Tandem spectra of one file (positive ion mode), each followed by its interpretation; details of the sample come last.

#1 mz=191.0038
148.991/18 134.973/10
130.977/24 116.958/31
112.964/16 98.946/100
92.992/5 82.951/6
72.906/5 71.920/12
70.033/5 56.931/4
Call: Likely inorganic or metal-containing ion. Eluted at 136 s.

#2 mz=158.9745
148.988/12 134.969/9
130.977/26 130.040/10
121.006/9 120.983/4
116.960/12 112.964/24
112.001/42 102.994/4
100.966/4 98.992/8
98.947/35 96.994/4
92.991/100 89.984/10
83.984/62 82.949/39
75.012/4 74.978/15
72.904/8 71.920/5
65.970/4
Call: Likely inorganic or metal-containing ion. Eluted at 124 s.

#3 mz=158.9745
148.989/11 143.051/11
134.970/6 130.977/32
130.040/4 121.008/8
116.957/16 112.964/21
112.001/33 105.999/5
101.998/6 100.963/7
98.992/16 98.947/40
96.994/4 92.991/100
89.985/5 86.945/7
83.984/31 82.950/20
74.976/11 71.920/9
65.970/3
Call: Likely inorganic or metal-containing ion. Eluted at 108 s.

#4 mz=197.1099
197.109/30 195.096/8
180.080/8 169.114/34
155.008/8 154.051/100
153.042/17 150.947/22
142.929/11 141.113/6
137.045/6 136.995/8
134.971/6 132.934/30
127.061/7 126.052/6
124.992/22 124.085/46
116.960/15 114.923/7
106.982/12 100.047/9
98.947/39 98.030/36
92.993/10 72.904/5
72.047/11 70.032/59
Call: Neutral losses: CO to 169.114. Formula: undetermined. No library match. Eluted at 120 s.

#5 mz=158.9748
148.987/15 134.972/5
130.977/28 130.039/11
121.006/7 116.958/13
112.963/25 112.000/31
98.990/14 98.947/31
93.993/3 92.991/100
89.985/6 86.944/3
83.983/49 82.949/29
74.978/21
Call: Likely inorganic or metal-containing ion. Eluted at 127 s.

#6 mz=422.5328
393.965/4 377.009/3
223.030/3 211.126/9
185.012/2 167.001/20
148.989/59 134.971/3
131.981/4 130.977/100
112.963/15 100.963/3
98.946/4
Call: Likely inorganic or metal-containing ion. Eluted at 114 s.

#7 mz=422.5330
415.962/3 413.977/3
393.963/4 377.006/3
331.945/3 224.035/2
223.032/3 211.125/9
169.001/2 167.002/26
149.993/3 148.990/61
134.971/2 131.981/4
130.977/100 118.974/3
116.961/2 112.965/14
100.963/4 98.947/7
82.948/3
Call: Likely inorganic or metal-containing ion. Eluted at 115 s.

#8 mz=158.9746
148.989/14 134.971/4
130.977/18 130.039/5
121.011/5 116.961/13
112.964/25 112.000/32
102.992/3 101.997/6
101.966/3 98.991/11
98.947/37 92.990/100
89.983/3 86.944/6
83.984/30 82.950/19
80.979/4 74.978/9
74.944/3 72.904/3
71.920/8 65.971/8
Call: Likely inorganic or metal-containing ion. Eluted at 125 s.

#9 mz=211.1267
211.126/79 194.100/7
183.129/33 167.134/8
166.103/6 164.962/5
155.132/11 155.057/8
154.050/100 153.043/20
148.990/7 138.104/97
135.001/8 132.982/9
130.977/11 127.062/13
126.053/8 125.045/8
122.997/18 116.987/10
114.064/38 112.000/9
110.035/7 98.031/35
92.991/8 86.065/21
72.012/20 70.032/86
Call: Formula: undetermined. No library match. Eluted at 112 s.

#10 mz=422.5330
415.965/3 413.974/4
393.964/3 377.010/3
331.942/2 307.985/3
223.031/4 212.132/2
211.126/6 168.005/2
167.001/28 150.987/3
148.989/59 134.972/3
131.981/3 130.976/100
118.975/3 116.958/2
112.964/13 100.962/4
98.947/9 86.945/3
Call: Likely inorganic or metal-containing ion. Eluted at 112 s.

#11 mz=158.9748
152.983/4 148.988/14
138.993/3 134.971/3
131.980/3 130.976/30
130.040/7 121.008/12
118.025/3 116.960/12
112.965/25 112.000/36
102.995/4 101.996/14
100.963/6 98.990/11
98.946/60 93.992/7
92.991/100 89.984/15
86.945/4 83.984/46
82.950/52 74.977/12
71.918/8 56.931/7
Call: Likely inorganic or metal-containing ion. Eluted at 118 s.

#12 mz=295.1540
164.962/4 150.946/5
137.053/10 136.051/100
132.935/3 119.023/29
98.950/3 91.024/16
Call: Tentative formulas, best first: C16H23O5+ 0.21. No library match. Eluted at 122 s.

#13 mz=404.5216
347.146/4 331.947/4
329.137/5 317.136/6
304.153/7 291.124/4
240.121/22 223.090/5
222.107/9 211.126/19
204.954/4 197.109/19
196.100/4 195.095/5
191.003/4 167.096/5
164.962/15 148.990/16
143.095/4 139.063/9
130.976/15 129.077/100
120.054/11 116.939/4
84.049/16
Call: Likely inorganic or metal-containing ion. A better scan would help confirm this. Eluted at 133 s.

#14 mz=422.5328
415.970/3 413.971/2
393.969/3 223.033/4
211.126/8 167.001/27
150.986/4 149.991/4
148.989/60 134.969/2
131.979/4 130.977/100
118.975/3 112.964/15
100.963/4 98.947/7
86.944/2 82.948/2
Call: Likely inorganic or metal-containing ion. Eluted at 117 s.

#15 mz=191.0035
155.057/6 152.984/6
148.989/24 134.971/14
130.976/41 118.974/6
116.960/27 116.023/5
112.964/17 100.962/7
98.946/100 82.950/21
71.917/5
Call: Likely inorganic or metal-containing ion. Eluted at 131 s.

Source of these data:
Species named by the depositors: Skin microbe isolates
Acquired on: impact HD
Study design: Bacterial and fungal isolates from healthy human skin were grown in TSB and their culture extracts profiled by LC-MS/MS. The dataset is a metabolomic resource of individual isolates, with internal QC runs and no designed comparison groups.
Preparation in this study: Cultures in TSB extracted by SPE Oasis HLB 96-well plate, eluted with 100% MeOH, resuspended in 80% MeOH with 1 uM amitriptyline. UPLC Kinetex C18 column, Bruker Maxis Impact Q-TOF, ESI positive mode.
Setting: human skin isolate
Extract: SPE HLB, 100% MeOH elution
Medium: TSB
Material: culture extract of skin isolate
Data set: Human Skin Microbiome Isolates
